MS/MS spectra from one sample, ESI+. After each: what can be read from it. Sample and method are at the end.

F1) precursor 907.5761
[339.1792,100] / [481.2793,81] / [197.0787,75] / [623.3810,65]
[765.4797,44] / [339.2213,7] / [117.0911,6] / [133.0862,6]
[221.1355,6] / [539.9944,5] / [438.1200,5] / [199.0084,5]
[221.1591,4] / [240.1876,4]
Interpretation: Small ions: 133.0862 C6H13O3+, 117.0911 C6H13O2+. It comes off at 13.0 min.

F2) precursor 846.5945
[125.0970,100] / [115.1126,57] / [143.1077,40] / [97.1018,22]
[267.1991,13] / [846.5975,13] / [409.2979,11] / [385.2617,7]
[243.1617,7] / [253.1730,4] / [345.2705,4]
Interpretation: Small ions: 115.1126 C7H15O+, 97.1018 C7H13+. It comes off at 13.4 min.

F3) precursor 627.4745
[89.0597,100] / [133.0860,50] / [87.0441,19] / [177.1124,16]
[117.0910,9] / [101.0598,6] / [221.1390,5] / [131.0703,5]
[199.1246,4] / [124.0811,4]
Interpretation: Small ions: 133.0860 C6H13O3+, 117.0910 C6H13O2+, 101.0598 C5H9O2+, 89.0597 C4H9O2+, 87.0441 C4H7O2+. Often a marker: 133.0860 (polyethylene glycol unit), 89.0597 (polyethylene glycol unit); isomers are possible. It comes off at 13.6 min.

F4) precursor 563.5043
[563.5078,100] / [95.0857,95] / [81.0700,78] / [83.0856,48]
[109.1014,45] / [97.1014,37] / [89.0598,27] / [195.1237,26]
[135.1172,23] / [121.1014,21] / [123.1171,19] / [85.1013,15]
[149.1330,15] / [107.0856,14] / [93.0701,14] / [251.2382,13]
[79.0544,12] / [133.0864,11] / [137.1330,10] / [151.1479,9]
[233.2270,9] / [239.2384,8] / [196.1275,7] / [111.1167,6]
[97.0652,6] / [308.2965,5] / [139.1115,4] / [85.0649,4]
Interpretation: Small ions: 151.1479 C11H19+, 149.1330 C11H17+, 137.1330 C10H17+, 135.1172 C10H15+, 133.0864 C6H13O3+, 123.1171 C9H15+, 121.1014 C9H13+, 111.1167 C8H15+, 109.1014 C8H13+, 107.0856 C8H11+, 97.1014 C7H13+, 97.0652 C6H9O+, 95.0857 C7H11+, 93.0701 C7H9+, 89.0598 C4H9O2+, 85.1013 C6H13+, 83.0856 C6H11+, 81.0700 C6H9+, 79.0544 C6H7+. Often a marker: 89.0598 (polyethylene glycol unit); isomers are possible. It comes off at 13.8 min.

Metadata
Sample origin: Escherichia coli
Acquired on: Orbitrap ID-X
Preparation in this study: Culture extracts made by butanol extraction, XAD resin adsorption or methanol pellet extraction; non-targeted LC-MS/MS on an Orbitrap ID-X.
Method: Orbitrap ID-X LC-MS/MS
Extract: XAD resin
Medium: LB
Dataset: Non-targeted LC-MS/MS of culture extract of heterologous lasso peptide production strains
